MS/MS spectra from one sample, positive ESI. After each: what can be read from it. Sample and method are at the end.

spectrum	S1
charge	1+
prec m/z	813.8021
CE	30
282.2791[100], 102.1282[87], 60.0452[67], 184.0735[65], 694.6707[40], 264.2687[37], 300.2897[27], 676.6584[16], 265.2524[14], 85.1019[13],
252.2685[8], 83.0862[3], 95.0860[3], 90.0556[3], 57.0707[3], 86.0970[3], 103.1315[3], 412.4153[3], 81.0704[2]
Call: Low-mass fragments fit 102.1282 C6H16N+, 85.1019 C6H13+. Elutes at 26.6 min.

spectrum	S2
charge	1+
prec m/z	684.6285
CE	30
367.3357[100] <C27H43+>, 102.1281[70], 88.1127[27], 60.0816[27], 85.1017[14] <C6H13+>, 359.0282[14], 145.1012[13] <C11H13+>, 159.1168[13] <C12H15+>, 133.1015[12] <C10H13+>, 135.1169[12] <C10H15+>,
81.0705[11] <C6H9+>, 147.1171[11] <C11H15+>, 83.0861[11] <C6H11+>, 57.0708[10] <C4H9+>, 95.0861[9] <C7H11+>, 173.1328[8] <C13H17+>, 91.0579[7], 341.8126[6], 163.1480[6] <C12H19+>, 97.0653[6] <C6H9O+>,
626.1180[6], 369.3529[6] <C27H45+>, 187.2190[6], 645.8733[6], 200.0848[6], 161.1326[6] <C12H17+>, 114.0949[5]
Call: Tentative composition C45H82NO3+. Confidence 0.58. Elutes at 26.6 min.

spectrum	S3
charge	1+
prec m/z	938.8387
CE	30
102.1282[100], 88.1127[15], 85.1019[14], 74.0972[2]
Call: Low-mass fragments fit 102.1282 C6H16N+, 88.1127 C5H14N+, 85.1019 C6H13+. Elutes at 27.3 min.

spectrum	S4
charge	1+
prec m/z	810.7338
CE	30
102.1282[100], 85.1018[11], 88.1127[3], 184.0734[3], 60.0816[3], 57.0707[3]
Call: Low-mass fragments fit 102.1282 C6H16N+, 85.1018 C6H13+. Elutes at 26.6 min.

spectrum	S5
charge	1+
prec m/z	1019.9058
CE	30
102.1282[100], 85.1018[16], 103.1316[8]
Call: Low-mass fragments fit 102.1282 C6H16N+, 85.1018 C6H13+. Elutes at 26.6 min.

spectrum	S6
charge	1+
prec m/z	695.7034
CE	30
264.2686[100] <C18H34N+>, 60.0452[77] <C2H6NO+>, 282.2790[51] <C18H36NO+>, 283.2823[31], 265.2719[23], 300.2898[18] <C18H38NO2+>, 252.2684[14] <C17H34N+>, 265.2523[14] <C18H33O+>, 677.6671[10], 301.2938[10],
102.1282[8] <C6H16N+>, 266.2561[5], 85.1017[4], 83.0862[4], 69.0706[4], 57.0707[4], 74.0972[4], 253.2712[3], 227.7719[3], 353.7833[3],
428.7696[3], 361.8630[3], 431.9994[3], 227.7608[3], 394.8542[3], 88.1126[3], 87.8856[3], 103.8722[3]
Call: Likely formula C44H87NO3 ([M+NH4]+, ion C44H91N2O3+). Confidence 0.74. Elutes at 26.6 min.

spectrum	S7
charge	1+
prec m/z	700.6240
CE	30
369.3516[100] <C27H45+>, 147.1169[44] <C11H15+>, 161.1325[39] <C12H17+>, 135.1170[31] <C10H15+>, 109.1016[24] <C8H13+>, 175.1482[23] <C13H19+>, 57.0708[22] <C4H9+>, 95.0861[22] <C7H11+>, 71.0863[21] <C5H11+>, 105.0009[19],
97.1017[19] <C7H13+>, 81.0705[17] <C6H9+>, 149.1325[16] <C11H17+>, 83.0861[16] <C6H11+>, 189.1637[15] <C14H21+>, 123.1171[14] <C9H15+>, 85.1018[14] <C6H13+>, 215.1795[13] <C16H23+>, 243.2104[12] <C18H27+>, 121.1014[12] <C9H13+>,
102.1283[11], 203.1794[10] <C15H23+>, 69.0707[9] <C5H9+>, 233.2258[9] <C17H29+>, 133.1014[8] <C10H13+>, 60.0816[8], 257.2271[8] <C19H29+>, 111.1172[8] <C8H15+>
Call: Likely formula C45H78O4 ([M+NH4]+, ion C45H82NO4+). Confidence 0.77. Elutes at 26.3 min.

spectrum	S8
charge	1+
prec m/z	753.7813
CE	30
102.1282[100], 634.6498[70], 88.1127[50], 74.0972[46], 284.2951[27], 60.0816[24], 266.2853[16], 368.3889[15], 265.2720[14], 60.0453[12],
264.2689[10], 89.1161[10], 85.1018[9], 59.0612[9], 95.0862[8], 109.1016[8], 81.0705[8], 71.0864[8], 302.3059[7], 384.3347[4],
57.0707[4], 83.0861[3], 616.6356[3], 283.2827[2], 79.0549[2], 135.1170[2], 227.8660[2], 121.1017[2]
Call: Low-mass fragments fit 109.1016 C8H13+, 102.1282 C6H16N+, 95.0862 C7H11+, 88.1127 C5H14N+, 85.1018 C6H13+, 81.0705 C6H9+, 74.0972 C4H12N+. Formula candidates: C48H101N2O3+ (66% of fragment height). Elutes at 26.9 min.

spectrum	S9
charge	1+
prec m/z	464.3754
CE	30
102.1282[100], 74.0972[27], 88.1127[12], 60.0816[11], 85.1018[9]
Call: Low-mass fragments fit 102.1282 C6H16N+, 88.1127 C5H14N+, 85.1018 C6H13+, 74.0972 C4H12N+. Formula candidates: C28H50NO4+ (76% of fragment height). Elutes at 27.1 min.

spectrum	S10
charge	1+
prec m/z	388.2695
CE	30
102.1282[100], 88.1127[92], 60.0816[27], 74.0972[27], 85.1018[8] <C6H13+>, 71.0862[4], 147.0652[3], 129.0549[2]
Call: Tentative composition C20H38NO6+. Confidence 0.81. Elutes at 27.0 min.

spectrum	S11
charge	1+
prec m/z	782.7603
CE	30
102.1282[100], 85.1018[17] <C6H13+>, 88.1127[9], 95.0862[8] <C7H11+>, 57.0707[6] <C4H9+>, 71.0863[6] <C5H11+>, 81.0706[6] <C6H9+>, 109.1016[6] <C8H13+>, 184.0735[4], 83.0862[4],
97.1017[3], 69.0706[3], 67.0550[3], 74.0972[3], 537.4792[2], 123.1171[2]
Call: Tentative composition C49H100NO5+. Confidence 0.58. Elutes at 27.5 min.

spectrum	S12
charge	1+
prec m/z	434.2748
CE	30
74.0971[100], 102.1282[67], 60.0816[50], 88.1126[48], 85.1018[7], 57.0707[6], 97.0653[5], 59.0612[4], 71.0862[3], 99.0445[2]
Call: Low-mass fragments fit 102.1282 C6H16N+, 88.1126 C5H14N+, 85.1018 C6H13+, 74.0971 C4H12N+. Elutes at 26.1 min.

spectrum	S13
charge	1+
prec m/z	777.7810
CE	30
264.2685[100] <C18H34N+>, 102.1282[46] <C6H16N+>, 282.2791[16] <C18H36NO+>, 252.2685[11] <C17H34N+>
Call: Tentative composition C50H101N2O3+. Confidence 0.61. Elutes at 26.3 min.

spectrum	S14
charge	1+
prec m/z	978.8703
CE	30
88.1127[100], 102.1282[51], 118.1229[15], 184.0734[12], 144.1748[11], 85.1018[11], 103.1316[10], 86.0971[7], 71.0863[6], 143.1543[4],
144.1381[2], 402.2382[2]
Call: Low-mass fragments fit 144.1748 C9H22N+, 118.1229 C6H16NO+, 102.1282 C6H16N+, 88.1127 C5H14N+, 86.0971 C5H12N+, 85.1018 C6H13+, 71.0863 C5H11+. Elutes at 26.5 min.

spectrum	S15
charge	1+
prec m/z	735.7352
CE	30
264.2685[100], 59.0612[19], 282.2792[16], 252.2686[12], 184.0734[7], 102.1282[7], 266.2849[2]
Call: Low-mass fragments fit 102.1282 C6H16N+. Formula candidates: C47H95N2O3+ (72% of fragment height). Elutes at 26.3 min.

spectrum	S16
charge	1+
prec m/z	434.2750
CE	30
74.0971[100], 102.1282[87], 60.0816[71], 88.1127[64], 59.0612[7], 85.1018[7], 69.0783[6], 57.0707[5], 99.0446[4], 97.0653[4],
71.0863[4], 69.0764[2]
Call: Low-mass fragments fit 102.1282 C6H16N+, 88.1127 C5H14N+, 85.1018 C6H13+, 74.0971 C4H12N+. Elutes at 27.1 min.

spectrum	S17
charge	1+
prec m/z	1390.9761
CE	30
575.5035[100], 547.4724[94], 109.1016[70] <C8H13+>, 549.4882[67], 121.1014[62] <C9H13+>, 123.1170[57] <C9H15+>, 135.1169[57] <C10H15+>, 573.4880[52], 97.1017[50] <C7H13+>, 521.4564[49],
237.2212[42] <C16H29O+>, 601.5191[40], 137.1326[36] <C10H17+>, 111.1172[33] <C8H15+>, 149.1327[30] <C11H17+>, 107.0859[26] <C8H11+>, 265.2526[22] <C18H33O+>, 211.2058[22] <C14H27O+>, 163.1481[15] <C12H19+>, 219.2109[15] <C16H27+>,
263.2369[14] <C18H31O+>, 153.1274[12] <C10H17O+>, 125.0963[11] <C8H13O+>, 151.1484[11] <C11H19+>, 133.1013[9] <C10H13+>, 175.1482[9] <C13H19+>, 311.2584[8] <C19H35O3+>, 239.2371[8] <C16H31O+>
Call: Ion formula C75H142NO17P2+; adduct and structure open. Class: Glycerophospholipids. Confidence 0.91. Elutes at 27.4 min.

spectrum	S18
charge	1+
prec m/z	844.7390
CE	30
81.0705[100] <C6H9+>, 95.0860[98] <C7H11+>, 573.4880[65] <C35H66NaO4+>, 67.0550[60] <C5H7+>, 83.0862[58] <C6H11+>, 121.1014[58] <C9H13+>, 109.1015[55] <C8H13+>, 547.4723[52], 135.1169[49] <C10H15+>, 69.0706[46] <C5H9+>,
97.1017[45] <C7H13+>, 123.1170[39] <C9H15+>, 237.2213[30] <C16H29O+>, 93.0704[25] <C7H9+>, 149.1325[24] <C11H17+>, 137.1325[24] <C10H17+>, 111.1172[23] <C8H15+>, 107.0859[20] <C8H11+>, 79.0549[17] <C6H7+>, 263.2368[15] <C18H31O+>,
219.2106[14] <C16H27+>, 163.1481[13] <C12H19+>, 545.4565[12] <C33H62NaO4+>, 71.0863[11] <C5H11+>, 311.2578[10] <C19H35O3+>, 151.1482[9] <C11H19+>, 133.1012[9] <C10H13+>, 99.0809[9] <C6H11O+>
Call: Tentative composition C51H99NNaO6+. This ion alone may not settle the call. Confidence 0.86. Elutes at 27.3 min.

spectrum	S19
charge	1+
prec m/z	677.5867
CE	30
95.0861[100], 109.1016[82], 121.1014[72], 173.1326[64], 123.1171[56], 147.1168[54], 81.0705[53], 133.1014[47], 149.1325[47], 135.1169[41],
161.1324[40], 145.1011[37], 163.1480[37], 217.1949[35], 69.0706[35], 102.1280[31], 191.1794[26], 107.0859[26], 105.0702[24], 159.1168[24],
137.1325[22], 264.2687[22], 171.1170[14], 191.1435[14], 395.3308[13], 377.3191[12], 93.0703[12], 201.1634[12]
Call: Low-mass fragments fit 173.1326 C13H17+, 171.1170 C13H15+, 163.1480 C12H19+, 161.1324 C12H17+, 159.1168 C12H15+, 149.1325 C11H17+, 147.1168 C11H15+, 145.1011 C11H13+, 137.1325 C10H17+, 135.1169 C10H15+, 133.1014 C10H13+, 123.1171 C9H15+, 121.1014 C9H13+, 109.1016 C8H13+, 107.0859 C8H11+, 105.0702 C8H9+, 102.1280 C6H16N+, 95.0861 C7H11+, 93.0703 C7H9+, 81.0705 C6H9+, 69.0706 C5H9+. Elutes at 26.1 min.

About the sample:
Organism: Homo sapiens
Instrument: Thermo Q Exactive Orbitrap
Preparation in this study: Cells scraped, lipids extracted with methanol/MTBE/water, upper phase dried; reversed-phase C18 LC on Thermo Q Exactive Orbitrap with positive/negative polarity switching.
Strain: MiaPaCa-2
Material: pancreatic cancer cells
Extract: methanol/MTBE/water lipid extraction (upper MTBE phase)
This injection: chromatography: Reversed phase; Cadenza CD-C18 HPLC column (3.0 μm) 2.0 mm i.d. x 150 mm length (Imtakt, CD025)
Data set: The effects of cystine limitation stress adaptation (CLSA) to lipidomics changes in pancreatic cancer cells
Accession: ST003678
